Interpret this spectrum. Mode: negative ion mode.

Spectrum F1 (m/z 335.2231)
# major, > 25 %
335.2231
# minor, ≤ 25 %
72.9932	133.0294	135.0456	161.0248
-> Ion C20H31O4-, likely [M-H]- of C20H32O4; structure open. (p = 0.79). Energy setting: 27.5.
Possible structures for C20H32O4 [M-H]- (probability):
- 15-hydroxyicosa-2,4,6,8-tetraeneperoxoic acid, CCCCCC(O)CCCCCC=CC=CC=CC=CC(=O)OO: 15%
- CCCCCCCC(O)CCCC1Cc2cc(O)cc(O)c2CO1: 4%
- other: 81%
Peaks:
- m/z 335.2231 C20H31O4- (precursor)
- m/z 161.0248 C9H5O3- (C11H26O lost)
- m/z 135.0456 C8H7O2-
- m/z 133.0294 C8H5O2-
- m/z 72.9932 C2HO3-
